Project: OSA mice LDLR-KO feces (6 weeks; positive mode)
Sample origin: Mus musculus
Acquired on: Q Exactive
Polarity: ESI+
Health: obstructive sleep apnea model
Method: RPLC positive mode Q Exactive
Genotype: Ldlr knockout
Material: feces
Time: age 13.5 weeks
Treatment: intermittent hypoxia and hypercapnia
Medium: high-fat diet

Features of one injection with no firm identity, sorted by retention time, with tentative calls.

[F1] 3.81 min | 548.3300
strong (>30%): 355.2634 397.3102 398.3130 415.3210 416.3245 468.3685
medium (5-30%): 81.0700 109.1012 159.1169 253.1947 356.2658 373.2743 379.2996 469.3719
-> Ion formula probably C27H50NO8S+.

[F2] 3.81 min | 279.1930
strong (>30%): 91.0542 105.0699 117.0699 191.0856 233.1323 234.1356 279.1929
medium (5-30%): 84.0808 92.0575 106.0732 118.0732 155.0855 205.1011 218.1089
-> Ion formula probably C20H24N+. Likely class: Dibenzocycloheptenes. The selected precursor is its M+1 isotope peak.

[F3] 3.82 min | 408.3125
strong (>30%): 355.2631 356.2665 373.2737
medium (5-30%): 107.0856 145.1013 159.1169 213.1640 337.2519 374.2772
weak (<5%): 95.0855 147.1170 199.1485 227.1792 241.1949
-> [M+NH4]+ of C24H38O4; a weak lead is 7alpha-hydroxy-3-oxo-5beta-cholan-24-oate, CC(CCC(=O)O)C1CCC2C3C(O)CC4CC(=O)CCC4(C)C3CCC12C or something close to it. Likely class: Steroids and steroid derivatives.
Possible structures for C24H38O4 [M+NH4]+ (probability): Apocholic acid, CC(CCC(=O)O)C1CCC2=C3CCC4CC(O)CCC4(C)C3CC(O)C21C: 0.30; 7alpha-hydroxy-3-oxo-5beta-cholan-24-oate, CC(CCC(=O)O)C1CCC2C3C(O)CC4CC(=O)CCC4(C)C3CCC12C: 0.12; other: 0.58
Fragment ions: 95.0855 C7H11+; 107.0856 C8H11+; 145.1013 C11H13+; 147.1170 C11H15+; 159.1169 C12H15+; 199.1485 C15H19+; 213.1640 C16H21+; 337.2519 C24H33O+; 355.2631 C24H35O2+; 373.2737 C24H37O3+

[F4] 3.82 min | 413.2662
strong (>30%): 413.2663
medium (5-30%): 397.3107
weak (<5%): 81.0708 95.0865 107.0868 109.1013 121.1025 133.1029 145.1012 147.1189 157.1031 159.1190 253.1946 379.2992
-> Composition C24H38NaO4+; not identified further. This scan alone may not settle the call.

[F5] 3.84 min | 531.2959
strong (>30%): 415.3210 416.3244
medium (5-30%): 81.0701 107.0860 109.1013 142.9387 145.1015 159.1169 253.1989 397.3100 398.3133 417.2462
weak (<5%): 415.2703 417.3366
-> Ion formula probably C27H47O8S+. This scan alone may not settle the call.

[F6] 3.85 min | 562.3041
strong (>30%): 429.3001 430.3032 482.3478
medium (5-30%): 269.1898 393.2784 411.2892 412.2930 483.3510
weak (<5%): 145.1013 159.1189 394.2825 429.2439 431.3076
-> Ion formula probably C27H48NO9S+.

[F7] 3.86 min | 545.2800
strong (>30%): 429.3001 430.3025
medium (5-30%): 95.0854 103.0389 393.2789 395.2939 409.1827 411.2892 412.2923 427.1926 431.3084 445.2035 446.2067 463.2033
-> Ion formula probably C27H45O9S+. Another ion of the same compound would help confirm this.

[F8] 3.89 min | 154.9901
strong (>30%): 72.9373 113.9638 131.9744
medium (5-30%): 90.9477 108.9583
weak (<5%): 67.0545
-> Reads as inorganic or metal-containing ion.

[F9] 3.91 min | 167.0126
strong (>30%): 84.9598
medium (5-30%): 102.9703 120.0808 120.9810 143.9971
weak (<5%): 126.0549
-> Likely calcium adduct ion: CaC5H7N2O2+.

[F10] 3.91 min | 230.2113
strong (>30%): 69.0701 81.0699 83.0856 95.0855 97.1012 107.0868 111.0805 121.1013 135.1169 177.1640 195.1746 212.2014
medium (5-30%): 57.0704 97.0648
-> Ion C13H28NO2+, likely [M+H]+ of C13H27NO2; structure open. Likely class: Fatty Acyls.
Possible structures for C13H27NO2 [M+H]+ (probability): NC(=O)CCCCCCCCCCCCO (in silico): 0.07; 13-amino-tridecanoic acid, NCCCCCCCCCCCCC(=O)O: 0.05; 12-aminotridecanoic acid, CC(N)CCCCCCCCCCC(=O)O: 0.05; other: 0.83
Fragment ions: 57.0704 C4H9+; 69.0701 C5H9+; 81.0699 C6H9+; 83.0856 C6H11+; 95.0855 C7H11+; 97.0648 C6H9O+; 97.1012 C7H13+; 111.0805 C7H11O+; 121.1013 C9H13+; 135.1169 C10H15+; 177.1640 C13H21+; 195.1746 C13H23O+; 212.2014 C13H26NO+

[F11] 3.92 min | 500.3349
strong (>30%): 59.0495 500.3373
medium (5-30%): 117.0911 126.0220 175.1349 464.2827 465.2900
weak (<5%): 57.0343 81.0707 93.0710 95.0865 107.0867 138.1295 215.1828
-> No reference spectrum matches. No formula scored well. Fragments with one fitting formula: 95.0865 C7H11+, 81.0707 C6H9+, 59.0495 C3H7O+, 57.0343 C3H5O+.

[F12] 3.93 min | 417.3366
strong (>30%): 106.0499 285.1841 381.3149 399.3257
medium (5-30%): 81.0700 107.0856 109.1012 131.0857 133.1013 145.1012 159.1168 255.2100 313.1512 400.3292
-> Ion C27H45O3+, likely [M+H-2H2O]+ of C27H48O5; structure open. Likely class: Steroids and steroid derivatives.
Possible structures for C27H48O5 [M+H-2H2O]+ (probability): CC(CO)CC(O)CC(C)C1CCC2C3C(O)CC4CC(O)CCC4(C)C3CC(O)C12C: 0.06; Latimerol, CC(CCCC(CO)CO)C1CCC2C3C(O)CC4CC(O)CCC4(C)C3CC(O)C12C: 0.05; 5beta-Bufol, CC(CCCC(C)(O)CO)C1CCC2C3C(O)CC4CC(O)CCC4(C)C3CC(O)C12C: 0.04; other: 0.85
Fragment ions: 81.0700 C6H9+; 107.0856 C8H11+; 109.1012 C8H13+; 131.0857 C10H11+; 133.1013 C10H13+; 145.1012 C11H13+; 159.1168 C12H15+; 255.2100 C19H27+; 381.3149 C27H41O+; 399.3257 C27H43O2+

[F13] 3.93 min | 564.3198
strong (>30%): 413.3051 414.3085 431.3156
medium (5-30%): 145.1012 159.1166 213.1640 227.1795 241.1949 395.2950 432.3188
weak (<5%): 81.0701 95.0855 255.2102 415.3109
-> Ion C27H50NO9S+, likely [M+NH4]+ of C27H46O9S; structure open.

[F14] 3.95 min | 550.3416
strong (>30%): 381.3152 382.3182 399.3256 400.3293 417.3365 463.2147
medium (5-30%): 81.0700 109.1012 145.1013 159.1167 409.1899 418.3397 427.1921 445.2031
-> Ion formula probably C27H52NO8S+. This scan alone may not settle the call.

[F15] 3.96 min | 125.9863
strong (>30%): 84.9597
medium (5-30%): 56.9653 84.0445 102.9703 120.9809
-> Likely calcium adduct ion: CaC3H4NO2+.

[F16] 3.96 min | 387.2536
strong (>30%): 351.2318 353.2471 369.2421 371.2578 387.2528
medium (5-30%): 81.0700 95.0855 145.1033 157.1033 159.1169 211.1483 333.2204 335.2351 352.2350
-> Composition C24H35O4+; not identified further.

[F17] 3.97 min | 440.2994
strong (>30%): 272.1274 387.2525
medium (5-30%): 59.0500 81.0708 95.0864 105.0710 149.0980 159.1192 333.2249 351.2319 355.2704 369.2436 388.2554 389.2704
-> Ion formula probably C24H42NO6+. This scan alone may not settle the call.

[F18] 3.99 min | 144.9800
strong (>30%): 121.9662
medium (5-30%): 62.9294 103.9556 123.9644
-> Reads as inorganic or metal-containing ion.

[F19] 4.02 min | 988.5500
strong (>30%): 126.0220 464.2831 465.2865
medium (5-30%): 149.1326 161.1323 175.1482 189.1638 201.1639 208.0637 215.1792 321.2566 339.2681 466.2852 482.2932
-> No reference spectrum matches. No formula scored well. Fragments with one fitting formula: 161.1323 C12H17+, 149.1326 C11H17+.

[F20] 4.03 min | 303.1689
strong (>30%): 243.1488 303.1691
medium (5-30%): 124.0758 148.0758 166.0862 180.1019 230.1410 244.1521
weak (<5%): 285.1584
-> [M+H]+ of C17H22N2O3; a weak lead is CCC1=C(C)C(=O)NC1=Cc1[nH]c(C)c(CCC(=O)O)c1C or something close to it. Likely class: Tetrapyrroles and derivatives.
Possible structures for C17H22N2O3 [M+H]+ (probability): CCC1=C(C)C(=O)NC1=Cc1[nH]c(C)c(CCC(=O)O)c1C: 0.29; CCC1=C(CC)C(=Cc2[nH]cc(CCC(=O)O)c2C)NC1=O: 0.05; CCC1=C(C)C(=O)NC1=Cc1cc(C)c(CCCC(=O)O)[nH]1: 0.04; other: 0.62
Fragment ions: 124.0758 C7H10NO+; 148.0758 C9H10NO+; 166.0862 C9H12NO2+; 180.1019 C10H14NO2+; 243.1488 C15H19N2O+; 285.1584 C17H21N2O2+; 303.1691 C17H23N2O3+ precursor

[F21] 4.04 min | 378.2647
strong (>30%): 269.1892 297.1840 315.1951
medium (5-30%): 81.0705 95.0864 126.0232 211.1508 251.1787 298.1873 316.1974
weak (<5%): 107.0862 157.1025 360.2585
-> Ion C22H36NO4+, likely [M+NH4]+ of C22H32O4; structure open. Likely class: Prenol lipids.
Fragment ions: 81.0705 C6H9+; 95.0864 C7H11+; 107.0862 C8H11+; 251.1787 C19H23+; 269.1892 C19H25O+; 297.1840 C20H25O2+; 315.1951 C20H27O3+

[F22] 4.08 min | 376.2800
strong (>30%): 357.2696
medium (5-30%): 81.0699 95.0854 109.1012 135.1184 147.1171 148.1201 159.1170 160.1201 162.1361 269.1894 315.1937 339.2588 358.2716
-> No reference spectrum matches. No formula scored well. Fragments with one fitting formula: 159.1170 C12H15+, 147.1171 C11H15+, 109.1012 C8H13+, 95.0854 C7H11+, 81.0699 C6H9+.

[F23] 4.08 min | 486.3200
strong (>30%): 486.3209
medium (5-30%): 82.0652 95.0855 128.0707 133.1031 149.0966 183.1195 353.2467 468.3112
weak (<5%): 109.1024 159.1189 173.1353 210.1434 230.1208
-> Ion formula probably C29H44NO5+. This scan alone may not settle the call.

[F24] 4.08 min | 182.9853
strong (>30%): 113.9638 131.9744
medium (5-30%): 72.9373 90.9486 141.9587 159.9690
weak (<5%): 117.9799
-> Reads as inorganic or metal-containing ion.

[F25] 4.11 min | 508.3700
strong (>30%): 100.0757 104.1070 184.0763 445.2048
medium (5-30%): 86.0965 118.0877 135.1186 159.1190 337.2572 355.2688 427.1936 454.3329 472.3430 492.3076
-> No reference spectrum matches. No formula scored well. Fragments with one fitting formula: 104.1070 C5H14NO+, 86.0965 C5H12N+.

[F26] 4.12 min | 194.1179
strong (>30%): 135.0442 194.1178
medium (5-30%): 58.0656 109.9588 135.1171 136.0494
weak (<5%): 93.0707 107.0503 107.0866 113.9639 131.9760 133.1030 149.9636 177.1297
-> Ion C11H16NO2+, likely [M+H]+ of C11H15NO2; structure open. This scan alone may not settle the call.
Fragment ions: 58.0656 C3H8N+; 93.0707 C7H9+; 135.0442 C8H7O2+; 135.1171 C10H15+; 194.1178 C11H16NO2+ precursor

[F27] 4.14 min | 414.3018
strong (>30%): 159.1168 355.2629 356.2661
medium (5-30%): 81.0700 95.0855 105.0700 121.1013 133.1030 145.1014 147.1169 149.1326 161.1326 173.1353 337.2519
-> [M+H-2H2O]+ of C26H43NO5; a weak lead is Glycoursodeoxycholic acid, CC(CCC(=O)NCC(=O)O)C1CCC2C3C(O)CC4CC(O)CCC4(C)C3CCC12C or something close to it. Likely class: Steroids and steroid derivatives.
Possible structures (probability): Glycoursodeoxycholic acid, CC(CCC(=O)NCC(=O)O)C1CCC2C3C(O)CC4CC(O)CCC4(C)C3CCC12C as [M+H-2H2O]+: 0.20; Glycohyodeoxycholic acid, CC(CCC(=O)NCC(=O)O)C1CCC2C3CC(O)C4CC(O)CCC4(C)C3CCC12C as [M+H-2H2O]+: 0.08; CC(CCC(=O)O)C1CCC2C3C(O)CC4CC(OC(=O)CN)CCC4(C)C3CCC12C as [M+H-2H2O]+: 0.07; CC(CCC(=O)NCC(=O)O)C1CCC2C3CC=C4CC(O)CCC4(C)C3CCC12C as [M+H-H2O]+: 0.04; other: 0.61
Fragment ions: 81.0700 C6H9+; 95.0855 C7H11+; 105.0700 C8H9+; 121.1013 C9H13+; 145.1014 C11H13+; 147.1169 C11H15+; 149.1326 C11H17+; 159.1168 C12H15+; 161.1326 C12H17+; 337.2519 C24H33O+; 355.2629 C24H35O2+

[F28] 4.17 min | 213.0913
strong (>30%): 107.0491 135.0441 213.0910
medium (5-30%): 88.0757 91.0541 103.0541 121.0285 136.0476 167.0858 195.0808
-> Tentatively Pinosylvin, Oc1cc(O)cc(C=Cc2ccccc2)c1 (C14H12O2, [M+H]+). Likely class: Stilbenes.
Possible structures for C14H12O2 [M+H]+ (probability): Pinosylvin, Oc1cc(O)cc(C=Cc2ccccc2)c1: 0.62; 2-phenyl-2,3-dihydro-1-benzofuran-4-ol, Oc1cccc2c1CC(c1ccccc1)O2: 0.04; other: 0.34
Fragment ions: 91.0541 C7H7+; 103.0541 C8H7+; 107.0491 C7H7O+; 121.0285 C7H5O2+; 135.0441 C8H7O2+; 167.0858 C13H11+; 195.0808 C14H11O+; 213.0910 C14H13O2+ precursor

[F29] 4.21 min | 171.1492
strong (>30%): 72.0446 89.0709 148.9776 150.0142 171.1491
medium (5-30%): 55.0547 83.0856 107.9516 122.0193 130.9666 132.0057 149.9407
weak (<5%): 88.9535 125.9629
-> Tentatively 3-Cyclohexyl-1,1-dimethylurea, CN(C)C(=O)NC1CCCCC1 (C9H18N2O, [M+H]+).
Possible structures for C9H18N2O [M+H]+ (probability): 3-Cyclohexyl-1,1-dimethylurea, CN(C)C(=O)NC1CCCCC1: 0.62; other: 0.38
Fragment ions: 55.0547 C4H7+; 72.0446 C3H6NO+; 83.0856 C6H11+; 89.0709 C3H9N2O+; 171.1491 C9H19N2O+ precursor
